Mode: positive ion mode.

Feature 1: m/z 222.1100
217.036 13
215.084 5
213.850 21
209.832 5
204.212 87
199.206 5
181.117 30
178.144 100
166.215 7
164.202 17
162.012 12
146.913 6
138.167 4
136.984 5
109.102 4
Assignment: Tentative composition C12H16NO3+. This scan alone may not settle the call. Much of the strong signal is not assigned to this ion. Elutes at 45 s.

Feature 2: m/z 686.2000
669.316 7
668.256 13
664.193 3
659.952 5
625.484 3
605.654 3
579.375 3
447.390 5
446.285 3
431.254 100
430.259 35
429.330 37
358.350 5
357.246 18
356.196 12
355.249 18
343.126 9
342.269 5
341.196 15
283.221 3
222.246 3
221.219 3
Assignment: Reads as siloxane background ion. This scan alone may not settle the call. Estimated probability 0.93. Elutes at 51 s.

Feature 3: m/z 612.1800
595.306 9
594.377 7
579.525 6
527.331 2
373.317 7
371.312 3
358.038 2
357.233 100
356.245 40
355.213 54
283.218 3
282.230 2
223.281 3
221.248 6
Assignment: Reads as siloxane background ion. This scan alone may not settle the call. Estimated probability 0.91. Elutes at 33 s.

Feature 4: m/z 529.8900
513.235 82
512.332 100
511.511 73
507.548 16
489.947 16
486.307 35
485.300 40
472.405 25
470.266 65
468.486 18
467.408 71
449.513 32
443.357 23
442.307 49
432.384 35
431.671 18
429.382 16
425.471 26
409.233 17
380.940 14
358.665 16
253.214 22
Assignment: Reads as inorganic or metal-containing ion. This scan alone may not settle the call. Estimated probability 0.78. Elutes at 62 s.

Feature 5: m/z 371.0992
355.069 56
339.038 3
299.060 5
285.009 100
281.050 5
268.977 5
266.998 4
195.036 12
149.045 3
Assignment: Reads as siloxane background ion. This scan alone may not settle the call. Estimated probability 0.93. Elutes at 69 s.

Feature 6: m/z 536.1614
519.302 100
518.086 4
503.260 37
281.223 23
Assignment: Tentative composition C26H26F4N3O3S+. This scan alone may not settle the call. Much of the strong signal is not assigned to this ion. Elutes at 8 s.

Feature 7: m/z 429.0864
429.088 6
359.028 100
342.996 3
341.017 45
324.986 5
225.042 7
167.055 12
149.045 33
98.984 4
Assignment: Reads as siloxane background ion. Estimated probability 0.95. Elutes at 78 s.

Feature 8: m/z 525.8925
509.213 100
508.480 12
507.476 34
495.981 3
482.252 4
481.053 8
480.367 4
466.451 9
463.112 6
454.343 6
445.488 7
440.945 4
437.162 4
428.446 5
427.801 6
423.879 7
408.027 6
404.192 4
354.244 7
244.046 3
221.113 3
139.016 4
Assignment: Reads as inorganic or metal-containing ion. This scan alone may not settle the call. Estimated probability 0.78. Elutes at 64 s.

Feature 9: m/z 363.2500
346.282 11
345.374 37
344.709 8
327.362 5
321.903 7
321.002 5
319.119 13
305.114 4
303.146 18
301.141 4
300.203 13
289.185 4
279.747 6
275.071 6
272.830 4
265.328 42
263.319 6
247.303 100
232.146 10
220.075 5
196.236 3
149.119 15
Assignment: Tentative composition C22H35O4+. This scan alone may not settle the call. Much of the strong signal is not assigned to this ion. Elutes at 96 s.

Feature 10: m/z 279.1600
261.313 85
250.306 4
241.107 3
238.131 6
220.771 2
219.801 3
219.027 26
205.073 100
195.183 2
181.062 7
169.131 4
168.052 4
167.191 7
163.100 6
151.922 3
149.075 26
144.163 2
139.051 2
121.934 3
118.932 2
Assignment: Tentative composition C16H23O4+. This scan alone may not settle the call. Much of the strong signal is not assigned to this ion. Elutes at 31 s.

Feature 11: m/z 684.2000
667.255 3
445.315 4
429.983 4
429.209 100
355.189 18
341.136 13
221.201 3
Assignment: Reads as siloxane background ion. This scan alone may not settle the call. Estimated probability 0.93. Elutes at 94 s.

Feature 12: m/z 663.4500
663.450 11 precursor
607.389 57 C38H56O4P+ (C4H8 lost)
551.327 100 C34H48O4P+ (C8H16 lost)
495.264 66 C30H40O4P+ (C12H24 lost)
439.200 3
Assignment: [M+H]+ of C42H63O4P, probably Tris(2,4-di-tert-butylphenyl)phosphate, CC(C)(C)c1ccc(OP(=O)(Oc2ccc(C(C)(C)C)cc2C(C)(C)C)Oc2ccc(C(C)(C)C)cc2C(C)(C)C)c(C(C)(C)C)c1. Class: Organic phosphoric acids and derivatives. Estimated probability 0.80. Elutes at 84 s.
Chance of each structure for C42H63O4P [M+H]+: 0.80 Tris(2,4-di-tert-butylphenyl)phosphate, CC(C)(C)c1ccc(OP(=O)(Oc2ccc(C(C)(C)C)cc2C(C)(C)C)Oc2ccc(C(C)(C)C)cc2C(C)(C)C)c(C(C)(C)C)c1; 0.04 tris(3,5-ditert-butylphenyl) phosphate, CC(C)(C)c1cc(OP(=O)(Oc2cc(C(C)(C)C)cc(C(C)(C)C)c2)Oc2cc(C(C)(C)C)cc(C(C)(C)C)c2)cc(C(C)(C)C)c1; 0.16 not listed

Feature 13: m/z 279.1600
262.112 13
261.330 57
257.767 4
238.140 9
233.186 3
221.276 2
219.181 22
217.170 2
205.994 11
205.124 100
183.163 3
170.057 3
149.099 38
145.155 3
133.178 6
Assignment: Tentative composition C16H23O4+. This scan alone may not settle the call. Much of the strong signal is not assigned to this ion. Elutes at 95 s.

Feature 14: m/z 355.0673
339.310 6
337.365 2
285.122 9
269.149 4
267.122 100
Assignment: Reads as siloxane background ion. This scan alone may not settle the call. Estimated probability 0.89. Elutes at 4 s.

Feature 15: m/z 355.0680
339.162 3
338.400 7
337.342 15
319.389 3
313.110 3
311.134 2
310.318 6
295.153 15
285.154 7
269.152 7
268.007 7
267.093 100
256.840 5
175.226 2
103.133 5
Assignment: Reads as siloxane background ion. This scan alone may not settle the call. Estimated probability 0.93. Elutes at 71 s.

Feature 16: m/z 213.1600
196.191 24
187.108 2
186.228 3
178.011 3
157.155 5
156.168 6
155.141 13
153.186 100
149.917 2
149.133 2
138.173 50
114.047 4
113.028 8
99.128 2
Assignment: Composition C11H21N2O2+; not identified further. This scan alone may not settle the call. Much of the strong signal is not assigned to this ion. Elutes at 47 s.

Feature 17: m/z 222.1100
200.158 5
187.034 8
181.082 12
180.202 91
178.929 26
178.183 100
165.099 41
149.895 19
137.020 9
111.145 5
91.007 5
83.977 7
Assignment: Tentative composition C12H16NO3+. This scan alone may not settle the call. Much of the strong signal is not assigned to this ion. Elutes at 120 s.

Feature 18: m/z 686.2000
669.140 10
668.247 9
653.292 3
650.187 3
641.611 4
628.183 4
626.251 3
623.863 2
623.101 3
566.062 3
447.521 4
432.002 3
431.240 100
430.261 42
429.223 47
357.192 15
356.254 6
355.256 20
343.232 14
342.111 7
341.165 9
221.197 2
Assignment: Reads as siloxane background ion. This scan alone may not settle the call. Estimated probability 0.93. Elutes at 119 s.

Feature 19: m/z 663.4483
663.452 3 precursor
607.390 26 C38H56O4P+ (C4H8 lost)
551.327 84 C34H48O4P+ (C8H16 lost)
495.264 100 C30H40O4P+ (C12H24 lost)
439.202 13 C26H32O4P+
Assignment: [M+H]+ of C42H63O4P, probably Tris(2,4-di-tert-butylphenyl)phosphate, CC(C)(C)c1ccc(OP(=O)(Oc2ccc(C(C)(C)C)cc2C(C)(C)C)Oc2ccc(C(C)(C)C)cc2C(C)(C)C)c(C(C)(C)C)c1. Class: Organic phosphoric acids and derivatives. Estimated probability 0.80. Elutes at 21 s.
Chance of each structure for C42H63O4P [M+H]+: 0.80 Tris(2,4-di-tert-butylphenyl)phosphate, CC(C)(C)c1ccc(OP(=O)(Oc2ccc(C(C)(C)C)cc2C(C)(C)C)Oc2ccc(C(C)(C)C)cc2C(C)(C)C)c(C(C)(C)C)c1; 0.04 tris(3,5-ditert-butylphenyl) phosphate, CC(C)(C)c1cc(OP(=O)(Oc2cc(C(C)(C)C)cc(C(C)(C)C)c2)Oc2cc(C(C)(C)C)cc(C(C)(C)C)c2)cc(C(C)(C)C)c1; 0.16 not listed

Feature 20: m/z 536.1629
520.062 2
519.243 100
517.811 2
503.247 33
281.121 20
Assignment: Reads as siloxane background ion. This scan alone may not settle the call. Estimated probability 0.93. Elutes at 78 s.

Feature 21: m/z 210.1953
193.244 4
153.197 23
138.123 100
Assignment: Composition C12H24N3+; not identified further. This scan alone may not settle the call. Much of the strong signal is not assigned to this ion. Elutes at 92 s.

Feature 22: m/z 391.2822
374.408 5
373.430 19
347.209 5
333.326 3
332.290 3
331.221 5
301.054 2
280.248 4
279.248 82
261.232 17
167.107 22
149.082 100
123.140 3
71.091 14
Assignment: Tentative composition C24H39O4+. This scan alone may not settle the call. Much of the strong signal is not assigned to this ion. Elutes at 80 s.

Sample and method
Organism or sample type: Homo sapiens
Acquired on: LTQ Orbitrap Velos
Sample metadata: method: lipidomics LC-MS/MS positive mode, HSS T3 column, LTQ Orbitrap Velos; time: 24 h; material: primary human airway epithelial cells; treatment: icMERS-CoV infection
Study: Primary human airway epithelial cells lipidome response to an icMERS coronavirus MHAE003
